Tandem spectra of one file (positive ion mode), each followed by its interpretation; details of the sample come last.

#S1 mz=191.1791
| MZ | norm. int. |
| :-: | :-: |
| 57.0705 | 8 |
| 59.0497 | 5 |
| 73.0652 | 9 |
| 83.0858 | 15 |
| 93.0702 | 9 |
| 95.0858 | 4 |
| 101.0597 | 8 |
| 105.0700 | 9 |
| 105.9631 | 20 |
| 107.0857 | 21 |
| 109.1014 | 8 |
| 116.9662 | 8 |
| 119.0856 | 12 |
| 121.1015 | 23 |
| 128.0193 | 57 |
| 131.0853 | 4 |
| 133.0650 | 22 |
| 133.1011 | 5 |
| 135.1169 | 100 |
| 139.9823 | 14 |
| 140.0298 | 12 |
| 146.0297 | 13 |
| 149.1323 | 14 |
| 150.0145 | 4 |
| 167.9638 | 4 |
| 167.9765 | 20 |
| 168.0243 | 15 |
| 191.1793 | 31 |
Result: Ion formula probably C14H23+. It comes off at 4.6 min.
Annotated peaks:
  m/z 57.0705 C4H9+ (loss of C10H14)
  m/z 83.0858 C6H11+ (loss of C8H12)
  m/z 93.0702 C7H9+ (loss of C7H14)
  m/z 95.0858 C7H11+ (loss of C7H12)
  m/z 105.0700 C8H9+ (loss of C6H14)
  m/z 107.0857 C8H11+ (loss of C6H12)
  m/z 109.1014 C8H13+ (loss of C6H10)
  m/z 119.0856 C9H11+ (loss of C5H12)
  m/z 121.1015 C9H13+ (loss of C5H10)
  m/z 133.1011 C10H13+ (loss of C4H10)
  m/z 135.1169 C10H15+ (loss of C4H8)
  m/z 149.1323 C11H17+ (loss of C3H6)
  m/z 191.1793 precursor

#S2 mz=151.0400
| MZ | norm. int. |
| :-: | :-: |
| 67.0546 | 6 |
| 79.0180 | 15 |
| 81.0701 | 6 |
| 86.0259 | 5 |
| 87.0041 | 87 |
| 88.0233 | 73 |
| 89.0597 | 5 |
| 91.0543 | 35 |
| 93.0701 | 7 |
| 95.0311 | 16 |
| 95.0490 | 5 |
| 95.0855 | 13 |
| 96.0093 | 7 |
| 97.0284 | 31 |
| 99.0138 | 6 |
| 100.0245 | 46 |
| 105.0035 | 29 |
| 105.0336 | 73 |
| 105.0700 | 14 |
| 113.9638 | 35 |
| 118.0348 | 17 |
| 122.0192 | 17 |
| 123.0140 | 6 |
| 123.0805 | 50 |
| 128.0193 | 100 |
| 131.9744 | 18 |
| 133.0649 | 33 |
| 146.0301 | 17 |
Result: Precursor loses CH2O2 to 105.0336. By mass alone: 97.0284 C5H5O2+, 91.0543 C7H7+, 79.0180 C5H3O+. Possible markers: 91.0543 (benzyl or tropylium). Formula: undetermined. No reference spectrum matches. It comes off at 4.3 min.

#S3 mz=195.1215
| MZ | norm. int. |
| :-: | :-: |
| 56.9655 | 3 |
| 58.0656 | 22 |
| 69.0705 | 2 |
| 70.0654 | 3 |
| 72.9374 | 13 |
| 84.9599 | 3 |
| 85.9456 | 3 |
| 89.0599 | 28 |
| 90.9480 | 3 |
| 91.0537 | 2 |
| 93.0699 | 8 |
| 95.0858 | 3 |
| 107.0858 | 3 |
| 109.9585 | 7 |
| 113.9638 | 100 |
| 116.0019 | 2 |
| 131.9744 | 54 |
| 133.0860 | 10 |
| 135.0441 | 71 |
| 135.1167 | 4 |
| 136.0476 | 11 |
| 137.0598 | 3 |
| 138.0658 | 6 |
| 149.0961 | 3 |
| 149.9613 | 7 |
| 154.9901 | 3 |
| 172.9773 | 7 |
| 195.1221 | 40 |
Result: By mass alone: 133.0860 C6H13O3+, 93.0699 C7H9+, 89.0599 C4H9O2+, 58.0656 C3H8N+. Possible markers: 89.0599 (polyethylene glycol unit). Formula: undetermined. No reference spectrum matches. It comes off at 4.7 min.

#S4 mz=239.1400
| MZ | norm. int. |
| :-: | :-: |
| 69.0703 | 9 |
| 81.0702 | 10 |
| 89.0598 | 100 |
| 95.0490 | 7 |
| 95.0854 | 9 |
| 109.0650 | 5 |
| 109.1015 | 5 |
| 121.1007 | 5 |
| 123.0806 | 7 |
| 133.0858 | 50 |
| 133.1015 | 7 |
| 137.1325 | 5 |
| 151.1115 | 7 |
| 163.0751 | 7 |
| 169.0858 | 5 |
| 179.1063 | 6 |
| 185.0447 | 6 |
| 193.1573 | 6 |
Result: By mass alone: 137.1325 C10H17+, 133.1015 C10H13+, 123.0806 C8H11O+, 109.1015 C8H13+, 109.0650 C7H9O+, 95.0854 C7H11+, 95.0490 C6H7O+, 89.0598 C4H9O2+, 81.0702 C6H9+, 69.0703 C5H9+. Possible markers: 89.0598 (polyethylene glycol unit). Ranked ion formulas (unconfirmed): C12H19N2O3+ (score 0.43, explains 92%). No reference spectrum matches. It comes off at 4.3 min.

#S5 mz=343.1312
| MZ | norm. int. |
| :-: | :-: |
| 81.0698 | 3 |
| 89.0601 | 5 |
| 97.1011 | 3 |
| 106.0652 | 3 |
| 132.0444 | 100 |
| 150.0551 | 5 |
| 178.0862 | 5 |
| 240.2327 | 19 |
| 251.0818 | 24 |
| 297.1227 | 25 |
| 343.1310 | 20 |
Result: Ion formula probably C18H24KO4+. Another ion of the same compound would help confirm this. Some main peaks are unassigned, so the spectrum may be mixed. It comes off at 4.8 min.

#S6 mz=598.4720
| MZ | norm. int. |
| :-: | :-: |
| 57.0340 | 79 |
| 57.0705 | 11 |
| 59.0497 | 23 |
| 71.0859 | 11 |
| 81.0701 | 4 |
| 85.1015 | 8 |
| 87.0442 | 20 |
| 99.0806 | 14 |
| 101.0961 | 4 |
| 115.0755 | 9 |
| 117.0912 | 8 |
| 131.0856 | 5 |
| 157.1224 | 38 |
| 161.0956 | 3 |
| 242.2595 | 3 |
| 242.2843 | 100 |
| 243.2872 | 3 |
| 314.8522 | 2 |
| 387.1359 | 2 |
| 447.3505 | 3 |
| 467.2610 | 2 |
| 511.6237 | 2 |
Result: By mass alone: 157.1224 C9H17O2+, 117.0912 C6H13O2+, 115.0755 C6H11O2+, 99.0806 C6H11O+, 87.0442 C4H7O2+, 85.1015 C6H13+, 71.0859 C5H11+, 59.0497 C3H7O+, 57.0705 C4H9+, 57.0340 C3H5O+. Formula: undetermined. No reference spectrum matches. It comes off at 5.2 min.

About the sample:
Source: Homo sapiens
MS platform: Q Exactive
Study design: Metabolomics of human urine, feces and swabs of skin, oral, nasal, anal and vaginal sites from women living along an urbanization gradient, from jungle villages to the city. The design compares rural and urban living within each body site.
This injection: method: C18 positive ESI, Q Exactive; run type: standard; material: standard mix of compounds
Title: Amerindians UrbanizationGradient
Accession: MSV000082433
